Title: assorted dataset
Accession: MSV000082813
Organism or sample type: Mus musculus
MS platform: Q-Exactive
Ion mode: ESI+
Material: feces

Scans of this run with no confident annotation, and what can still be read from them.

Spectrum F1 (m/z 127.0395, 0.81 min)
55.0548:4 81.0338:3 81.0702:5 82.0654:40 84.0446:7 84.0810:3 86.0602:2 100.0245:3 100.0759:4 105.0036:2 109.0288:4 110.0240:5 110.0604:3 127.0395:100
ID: Tentative composition C6H7O3+.

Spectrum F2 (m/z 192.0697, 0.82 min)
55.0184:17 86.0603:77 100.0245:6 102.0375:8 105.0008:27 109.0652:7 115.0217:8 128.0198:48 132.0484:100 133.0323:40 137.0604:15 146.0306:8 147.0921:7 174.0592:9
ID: Likely 3-(2-acetamidoethylsulfanyl)propanoic acid, CC(=O)NCCSCCC(=O)O (C7H13NO3S, [M+H]+).
Peak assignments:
- 174.0592: C7H12NO2S+ loss of H2O
- 133.0323: C5H9O2S+ from *CCSCCC(=O)O
- 132.0484: C5H10NOS+ from *CSCCNC(C)=O
- 115.0217: C5H7OS+ loss of C2H7NO2
- 109.0652: C7H9O+ loss of H5NO2S
- 105.0008: C3H5O2S+ loss of C4H9NO
- 102.0375: C4H8NS+ loss of C3H6O3
- 86.0603: C4H8NO+ from *CCNC(C)=O
- 55.0184: C3H3O+
Chance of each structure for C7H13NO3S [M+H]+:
- 3-(2-acetamidoethylsulfanyl)propanoic acid, CC(=O)NCCSCCC(=O)O, p=0.72
- other, p=0.28

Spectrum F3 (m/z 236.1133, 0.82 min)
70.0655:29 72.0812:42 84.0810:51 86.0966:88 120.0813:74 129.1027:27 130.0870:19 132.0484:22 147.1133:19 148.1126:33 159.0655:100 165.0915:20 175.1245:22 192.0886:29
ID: Tentative composition C9H18NO6+.
Peak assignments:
- 159.0655: C7H11O4+ loss of C2H7NO2
- 130.0870: C6H12NO2+
- 120.0813: C8H10N+
- 86.0966: C5H12N+
- 84.0810: C5H10N+
- 72.0812: C4H10N+
- 70.0655: C4H8N+
Chance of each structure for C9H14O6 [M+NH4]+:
- triacetin, CC(=O)OCC(COC(C)=O)OC(C)=O, p=0.26
- other, p=0.74

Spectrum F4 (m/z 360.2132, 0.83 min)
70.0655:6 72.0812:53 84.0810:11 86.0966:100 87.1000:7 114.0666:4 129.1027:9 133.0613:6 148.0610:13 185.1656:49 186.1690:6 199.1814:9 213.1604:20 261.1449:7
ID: [M+H]+ of C16H29N3O6; a weak lead is Leu-Val-Glu, CC(C)CC(N)C(=O)NC(C(=O)NC(CCC(=O)O)C(=O)O)C(C)C or something close to it. Class: Polypeptides.
Peak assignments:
- 261.1449: C11H21N2O5+ loss of C5H9NO
- 213.1604: C11H21N2O2+
- 199.1814: C11H23N2O+
- 185.1656: C10H21N2O+
- 148.0610: C5H10NO4+
- 133.0613: C4H9N2O3+
- 129.1027: C6H13N2O+
- 114.0666: C4H8N3O+
- 86.0966: C5H12N+
- 84.0810: C5H10N+
- 72.0812: C4H10N+
- 70.0655: C4H8N+
Chance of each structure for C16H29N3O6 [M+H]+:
- Leu-Val-Glu, CC(C)CC(N)C(=O)NC(C(=O)NC(CCC(=O)O)C(=O)O)C(C)C, p=0.08
- Val-Leu-Glu, CC(C)CC(NC(=O)C(N)C(C)C)C(=O)NC(CCC(=O)O)C(=O)O, p=0.06
- other, p=0.86

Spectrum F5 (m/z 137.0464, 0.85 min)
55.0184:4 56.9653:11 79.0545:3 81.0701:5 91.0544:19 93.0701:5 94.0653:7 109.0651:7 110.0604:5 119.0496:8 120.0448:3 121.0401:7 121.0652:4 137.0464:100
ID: Tentative composition C5H5N4O+.

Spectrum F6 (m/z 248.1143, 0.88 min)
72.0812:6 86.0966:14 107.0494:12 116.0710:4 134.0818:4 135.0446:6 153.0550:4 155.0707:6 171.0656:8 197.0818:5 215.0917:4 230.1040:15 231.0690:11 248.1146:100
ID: Tentative composition C11H14N5O2+. A better scan would help confirm this.
Peak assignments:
- 248.1146: C11H14N5O2+ (precursor)
- 230.1040: C11H12N5O+ loss of H2O
- 135.0446: C8H7O2+
- 116.0710: C5H10NO2+
- 107.0494: C7H7O+
- 72.0812: C4H10N+

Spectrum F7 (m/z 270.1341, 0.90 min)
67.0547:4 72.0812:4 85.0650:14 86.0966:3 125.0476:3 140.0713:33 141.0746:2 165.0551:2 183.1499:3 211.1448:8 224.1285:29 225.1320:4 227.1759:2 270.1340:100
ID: Ion C13H20NO5+, likely [M+H]+ of C13H19NO5; structure open. A better scan would help confirm this.
Peak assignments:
- 270.1340: C13H20NO5+ (precursor)
- 224.1285: C12H18NO3+ loss of CH2O2
- 165.0551: C9H9O3+
- 140.0713: C7H10NO2+
- 86.0966: C5H12N+
- 85.0650: C5H9O+
- 72.0812: C4H10N+
- 67.0547: C5H7+

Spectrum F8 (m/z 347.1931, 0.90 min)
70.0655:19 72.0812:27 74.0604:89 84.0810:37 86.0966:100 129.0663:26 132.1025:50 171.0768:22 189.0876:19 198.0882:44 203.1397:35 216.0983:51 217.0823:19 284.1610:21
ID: Ion C14H27N4O6+, likely [M+H]+ of C14H26N4O6; structure open. A better scan would help confirm this.
Peak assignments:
- 284.1610: C13H22N3O4+ loss of CH5NO2
- 217.0823: C8H13N2O5+
- 216.0983: C8H14N3O4+
- 203.1397: C9H19N2O3+
- 198.0882: C8H12N3O3+
- 189.0876: C7H13N2O4+
- 171.0768: C7H11N2O3+
- 132.1025: C6H14NO2+
- 129.0663: C5H9N2O2+
- 86.0966: C5H12N+
- 84.0810: C5H10N+
- 74.0604: C3H8NO+
- 72.0812: C4H10N+
- 70.0655: C4H8N+

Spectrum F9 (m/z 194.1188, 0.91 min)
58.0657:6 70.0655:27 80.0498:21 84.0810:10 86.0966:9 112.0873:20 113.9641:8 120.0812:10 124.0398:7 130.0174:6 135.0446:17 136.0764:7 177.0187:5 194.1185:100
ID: Ion C11H16NO2+, likely [M+H]+ of C11H15NO2; structure open.
Peak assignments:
- 194.1185: C11H16NO2+ (precursor)
- 136.0764: C8H10NO+ loss of C3H6O
- 135.0446: C8H7O2+ loss of C3H9N
- 124.0398: C6H6NO2+ loss of C5H10
- 120.0812: C8H10N+ loss of C3H6O2
- 86.0966: C5H12N+
- 84.0810: C5H10N+
- 80.0498: C5H6N+
- 70.0655: C4H8N+
- 58.0657: C3H8N+

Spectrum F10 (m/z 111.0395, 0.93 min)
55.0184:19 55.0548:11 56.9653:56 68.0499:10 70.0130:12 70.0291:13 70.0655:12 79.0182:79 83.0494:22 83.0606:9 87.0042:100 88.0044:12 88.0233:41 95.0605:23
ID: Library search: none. No formula scored well.

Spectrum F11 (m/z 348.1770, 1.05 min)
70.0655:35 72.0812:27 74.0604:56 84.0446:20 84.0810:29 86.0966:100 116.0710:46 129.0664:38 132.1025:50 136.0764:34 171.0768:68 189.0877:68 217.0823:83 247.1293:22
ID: [M+H]+ of C14H25N3O7; a weak lead is Thr-Asp-Ile, CCC(C)C(NC(=O)C(CC(=O)O)NC(=O)C(N)C(C)O)C(=O)O or something close to it. Class: Polypeptides.
Peak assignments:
- 247.1293: C10H19N2O5+
- 217.0823: C8H13N2O5+
- 189.0877: C7H13N2O4+
- 171.0768: C7H11N2O3+
- 136.0764: C8H10NO+
- 132.1025: C6H14NO2+
- 129.0664: C5H9N2O2+
- 116.0710: C5H10NO2+
- 86.0966: C5H12N+
- 84.0810: C5H10N+
- 84.0446: C4H6NO+
- 74.0604: C3H8NO+
- 72.0812: C4H10N+
- 70.0655: C4H8N+
Chance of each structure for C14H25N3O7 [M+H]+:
- Thr-Asp-Ile, CCC(C)C(NC(=O)C(CC(=O)O)NC(=O)C(N)C(C)O)C(=O)O, p=0.29
- Thr-Asp-Leu, CC(C)CC(NC(=O)C(CC(=O)O)NC(=O)C(N)C(C)O)C(=O)O, p=0.10
- other, p=0.61

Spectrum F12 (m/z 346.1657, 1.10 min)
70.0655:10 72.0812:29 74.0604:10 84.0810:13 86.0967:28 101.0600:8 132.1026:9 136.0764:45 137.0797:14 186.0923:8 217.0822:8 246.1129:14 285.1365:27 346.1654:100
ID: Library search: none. No formula scored well. Small ions: 136.0764 C8H10NO+, 132.1026 C6H14NO2+, 101.0600 C5H9O2+, 86.0967 C5H12N+, 84.0810 C5H10N+, 74.0604 C3H8NO+, 72.0812 C4H10N+, 70.0655 C4H8N+.

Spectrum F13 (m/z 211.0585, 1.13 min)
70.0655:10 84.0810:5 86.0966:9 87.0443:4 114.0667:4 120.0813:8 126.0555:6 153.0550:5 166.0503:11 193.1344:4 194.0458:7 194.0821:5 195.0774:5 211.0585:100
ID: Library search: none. No formula scored well. Small ions: 114.0667 C4H8N3O+, 87.0443 C4H7O2+.

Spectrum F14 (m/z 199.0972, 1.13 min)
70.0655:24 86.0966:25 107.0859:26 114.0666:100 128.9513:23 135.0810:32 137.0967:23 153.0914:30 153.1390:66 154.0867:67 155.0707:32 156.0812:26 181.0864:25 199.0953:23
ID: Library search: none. No formula scored well. Mass differences fit H2O to 181.0864, CH2O2 to 153.0914, CH2O2 + H2O to 135.0810. Small ions: 156.0812 C11H10N+, 155.0707 C8H11O3+, 154.0867 C8H12NO2+, 137.0967 C9H13O+, 135.0810 C9H11O+, 107.0859 C8H11+, 70.0655 C4H8N+.

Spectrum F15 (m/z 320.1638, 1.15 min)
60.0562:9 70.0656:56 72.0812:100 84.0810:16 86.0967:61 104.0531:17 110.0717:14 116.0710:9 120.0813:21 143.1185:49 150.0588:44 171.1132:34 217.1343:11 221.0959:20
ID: Ion C13H26N3O4S+, likely [M+H]+ of C13H25N3O4S; structure open.
Peak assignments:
- 221.0959: C8H17N2O3S+ loss of C5H9NO
- 217.1343: C13H17N2O+
- 171.1132: C8H15N2O2+
- 150.0588: C5H12NO2S+
- 143.1185: C7H15N2O+
- 120.0813: C8H10N+
- 116.0710: C5H10NO2+
- 110.0717: C5H8N3+
- 104.0531: C4H10NS+
- 86.0967: C5H12N+
- 84.0810: C5H10N+
- 72.0812: C4H10N+
- 70.0656: C4H8N+
Chance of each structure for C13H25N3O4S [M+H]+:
- Val-Ala-Met, CSCCC(NC(=O)C(C)NC(=O)C(N)C(C)C)C(=O)O, p=0.28
- other, p=0.72

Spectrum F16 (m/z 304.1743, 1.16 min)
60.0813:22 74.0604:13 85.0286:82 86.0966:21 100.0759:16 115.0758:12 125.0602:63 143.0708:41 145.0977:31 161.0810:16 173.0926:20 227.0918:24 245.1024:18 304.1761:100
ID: Tentatively the lipid CAR 7:1;O2 (C14H25NO6, [M+H]+).
Peak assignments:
- 304.1761: C14H26NO6+ (precursor)
- 245.1024: C11H17O6+ loss of C3H9N
- 227.0918: C11H15O5+ loss of C3H11NO
- 161.0810: C7H13O4+
- 143.0708: C7H11O3+
- 125.0602: C7H9O2+
- 115.0758: C6H11O2+
- 100.0759: C5H10NO+
- 86.0966: C5H12N+
- 85.0286: C4H5O2+
- 74.0604: C3H8NO+
- 60.0813: C3H10N+

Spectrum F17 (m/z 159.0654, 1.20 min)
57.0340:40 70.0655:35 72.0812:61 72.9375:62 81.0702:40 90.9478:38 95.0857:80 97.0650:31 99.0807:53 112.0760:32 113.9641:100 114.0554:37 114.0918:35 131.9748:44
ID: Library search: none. No formula scored well. Small ions: 114.0554 C5H8NO2+, 99.0807 C6H11O+, 97.0650 C6H9O+, 81.0702 C6H9+, 57.0340 C3H5O+.

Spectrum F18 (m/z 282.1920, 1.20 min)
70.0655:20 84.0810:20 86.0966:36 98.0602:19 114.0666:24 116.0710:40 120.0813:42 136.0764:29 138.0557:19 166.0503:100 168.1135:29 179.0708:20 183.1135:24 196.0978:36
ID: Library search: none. No formula scored well. Small ions: 168.1135 C8H14N3O+, 114.0666 C4H8N3O+, 86.0966 C5H12N+, 70.0655 C4H8N+.

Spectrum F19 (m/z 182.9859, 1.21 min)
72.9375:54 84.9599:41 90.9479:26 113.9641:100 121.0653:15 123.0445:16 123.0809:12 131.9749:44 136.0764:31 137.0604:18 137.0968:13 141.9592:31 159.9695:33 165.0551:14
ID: Reads as inorganic or metal-containing ion.

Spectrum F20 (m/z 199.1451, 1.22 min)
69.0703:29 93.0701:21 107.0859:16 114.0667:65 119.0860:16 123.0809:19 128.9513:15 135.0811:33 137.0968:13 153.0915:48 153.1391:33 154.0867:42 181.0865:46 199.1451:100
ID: Tentative composition C10H19N2O2+. A better scan would help confirm this.
Peak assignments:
- 199.1451: C10H19N2O2+ (precursor)
- 154.0867: C8H12NO2+ loss of C2H7N
- 153.1391: C9H17N2+ loss of CH2O2
- 153.0915: C9H13O2+ loss of CH6N2
- 137.0968: C9H13O+ loss of CH6N2O
- 135.0811: C9H11O+ loss of CH8N2O
- 123.0809: C8H11O+ loss of C2H8N2O
- 119.0860: C9H11+ loss of CH8N2O2
- 107.0859: C8H11+ loss of C2H8N2O2
- 93.0701: C7H9+
- 69.0703: C5H9+

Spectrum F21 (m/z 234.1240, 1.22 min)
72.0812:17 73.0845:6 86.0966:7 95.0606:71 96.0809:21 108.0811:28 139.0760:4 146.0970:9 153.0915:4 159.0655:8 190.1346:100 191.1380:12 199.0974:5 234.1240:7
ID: Ion C12H16N3O2+, likely [M+H]+ of C12H15N3O2; structure open.
Peak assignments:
- 234.1240: C12H16N3O2+ (precursor)
- 190.1346: C11H16N3+ loss of CO2
- 153.0915: C9H13O2+ loss of C3H3N3
- 146.0970: C10H12N+ loss of C2H4N2O2
- 139.0760: C8H11O2+ loss of C4H5N3
- 108.0811: C7H10N+
- 96.0809: C6H10N+
- 95.0606: C5H7N2+
- 86.0966: C5H12N+
- 72.0812: C4H10N+
Chance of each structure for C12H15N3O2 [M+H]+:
- Cc1ccc(C)n1C(Cc1cnc[nH]1)C(=O)O, p=0.36
- other, p=0.64

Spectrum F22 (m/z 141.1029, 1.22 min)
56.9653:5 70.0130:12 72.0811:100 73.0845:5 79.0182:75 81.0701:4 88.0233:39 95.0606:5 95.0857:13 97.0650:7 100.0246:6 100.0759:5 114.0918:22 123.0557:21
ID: Ion C7H13N2O+, likely [M+H]+ of C7H12N2O; structure open. Some main peaks are unassigned, so the spectrum may be mixed.

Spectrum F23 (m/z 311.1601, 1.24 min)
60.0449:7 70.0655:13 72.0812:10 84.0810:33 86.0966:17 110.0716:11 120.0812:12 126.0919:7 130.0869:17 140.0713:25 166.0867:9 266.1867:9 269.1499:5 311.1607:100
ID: Tentative composition C15H23N2O5+.
Peak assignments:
- 311.1607: C15H23N2O5+ (precursor)
- 269.1499: C13H21N2O4+ loss of C2H2O
- 166.0867: C9H12NO2+
- 140.0713: C7H10NO2+
- 130.0869: C6H12NO2+
- 126.0919: C7H12NO+
- 120.0812: C8H10N+
- 86.0966: C5H12N+
- 84.0810: C5H10N+
- 72.0812: C4H10N+
- 70.0655: C4H8N+
- 60.0449: C2H6NO+

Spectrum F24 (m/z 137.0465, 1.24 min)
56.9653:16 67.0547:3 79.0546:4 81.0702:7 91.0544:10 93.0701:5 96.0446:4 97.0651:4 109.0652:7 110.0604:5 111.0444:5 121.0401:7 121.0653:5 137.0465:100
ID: Tentative composition C5H5N4O+.

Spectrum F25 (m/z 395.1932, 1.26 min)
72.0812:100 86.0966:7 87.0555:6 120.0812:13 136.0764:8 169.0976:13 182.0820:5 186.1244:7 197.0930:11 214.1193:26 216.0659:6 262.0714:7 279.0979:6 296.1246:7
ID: [M+H]+ of C18H26N4O6; a weak lead is Val-Asn-Tyr, CC(C)C(N)C(=O)NC(CC(N)=O)C(=O)NC(Cc1ccc(O)cc1)C(=O)O or something close to it.
Peak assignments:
- 296.1246: C13H18N3O5+ loss of C5H9NO
- 279.0979: C13H15N2O5+
- 262.0714: C13H12NO5+
- 216.0659: C12H10NO3+
- 214.1193: C9H16N3O3+
- 197.0930: C9H13N2O3+
- 186.1244: C8H16N3O2+
- 182.0820: C9H12NO3+
- 169.0976: C8H13N2O2+
- 136.0764: C8H10NO+
- 120.0812: C8H10N+
- 87.0555: C3H7N2O+
- 86.0966: C5H12N+
- 72.0812: C4H10N+
Chance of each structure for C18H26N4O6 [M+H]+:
- Val-Asn-Tyr, CC(C)C(N)C(=O)NC(CC(N)=O)C(=O)NC(Cc1ccc(O)cc1)C(=O)O, p=0.32
- other, p=0.68

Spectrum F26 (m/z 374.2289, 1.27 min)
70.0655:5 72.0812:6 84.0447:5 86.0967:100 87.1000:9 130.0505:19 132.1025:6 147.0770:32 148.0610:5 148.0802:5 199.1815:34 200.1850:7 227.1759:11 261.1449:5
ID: Ion C17H32N3O6+, likely [M+H]+ of C17H31N3O6; structure open.
Peak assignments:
- 261.1449: C11H21N2O5+
- 227.1759: C12H23N2O2+
- 199.1815: C11H23N2O+
- 148.0610: C5H10NO4+
- 147.0770: C5H11N2O3+
- 132.1025: C6H14NO2+
- 130.0505: C5H8NO3+
- 86.0967: C5H12N+
- 84.0447: C4H6NO+
- 72.0812: C4H10N+
- 70.0655: C4H8N+
Chance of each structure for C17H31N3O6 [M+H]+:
- Leu-Leu-Glu, CC(C)CC(N)C(=O)NC(CC(C)C)C(=O)NC(CCC(=O)O)C(=O)O, p=0.11
- Ile-Leu-Glu, CCC(C)C(N)C(=O)NC(CC(C)C)C(=O)NC(CCC(=O)O)C(=O)O, p=0.06
- Ile-Ile-Glu, CCC(C)C(N)C(=O)NC(C(=O)NC(CCC(=O)O)C(=O)O)C(C)CC, p=0.04
- other, p=0.79

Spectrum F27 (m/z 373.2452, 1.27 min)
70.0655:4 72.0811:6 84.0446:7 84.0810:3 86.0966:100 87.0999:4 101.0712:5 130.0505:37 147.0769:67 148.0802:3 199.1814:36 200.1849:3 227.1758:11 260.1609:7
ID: [M+H]+ of C17H32N4O5; a weak lead is Ile-Ile-Gln, CCC(C)C(N)C(=O)NC(C(=O)NC(CCC(N)=O)C(=O)O)C(C)CC or something close to it. Class: Polypeptides.
Peak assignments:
- 260.1609: C11H22N3O4+
- 227.1758: C12H23N2O2+
- 199.1814: C11H23N2O+
- 147.0769: C5H11N2O3+
- 130.0505: C5H8NO3+
- 101.0712: C4H9N2O+
- 86.0966: C5H12N+
- 84.0446: C4H6NO+
- 72.0811: C4H10N+
Chance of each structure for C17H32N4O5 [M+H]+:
- Ile-Ile-Gln, CCC(C)C(N)C(=O)NC(C(=O)NC(CCC(N)=O)C(=O)O)C(C)CC, p=0.12
- Ile-Leu-Gln, CCC(C)C(N)C(=O)NC(CC(C)C)C(=O)NC(CCC(N)=O)C(=O)O, p=0.04
- Leu-Leu-Gln, CC(C)CC(N)C(=O)NC(CC(C)C)C(=O)NC(CCC(N)=O)C(=O)O, p=0.03
- other, p=0.81

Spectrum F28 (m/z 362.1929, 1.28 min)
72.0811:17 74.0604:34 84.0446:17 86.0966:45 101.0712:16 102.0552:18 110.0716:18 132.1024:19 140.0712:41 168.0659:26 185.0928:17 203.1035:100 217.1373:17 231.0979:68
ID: [M+H]+ of C15H27N3O7; a weak lead is Thr-Glu-Ile, CCC(C)C(NC(=O)C(CCC(=O)O)NC(=O)C(N)C(C)O)C(=O)O or something close to it. Class: Polypeptides.
Peak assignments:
- 231.0979: C9H15N2O5+
- 203.1035: C8H15N2O4+
- 185.0928: C8H13N2O3+
- 168.0659: C8H10NO3+
- 140.0712: C7H10NO2+
- 132.1024: C6H14NO2+
- 110.0716: C5H8N3+
- 102.0552: C4H8NO2+
- 101.0712: C4H9N2O+
- 86.0966: C5H12N+
- 84.0446: C4H6NO+
- 74.0604: C3H8NO+
- 72.0811: C4H10N+
Chance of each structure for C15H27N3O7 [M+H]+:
- Thr-Glu-Leu, CC(C)CC(NC(=O)C(CCC(=O)O)NC(=O)C(N)C(C)O)C(=O)O, p=0.25
- Thr-Glu-Ile, CCC(C)C(NC(=O)C(CCC(=O)O)NC(=O)C(N)C(C)O)C(=O)O, p=0.09
- other, p=0.66

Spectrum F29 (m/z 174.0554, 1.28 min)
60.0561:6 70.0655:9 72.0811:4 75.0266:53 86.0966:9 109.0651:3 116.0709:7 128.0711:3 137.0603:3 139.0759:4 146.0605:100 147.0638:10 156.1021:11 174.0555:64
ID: Tentative composition C10H8NO2+. A better scan would help confirm this.
Peak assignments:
- 174.0555: C10H8NO2+ (precursor)
- 146.0605: C9H8NO+ loss of CO
Chance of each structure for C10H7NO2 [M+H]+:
- 2-quinolinecarboxylic acid, O=C(O)c1ccc2ccccc2n1, p=0.22
- other, p=0.78
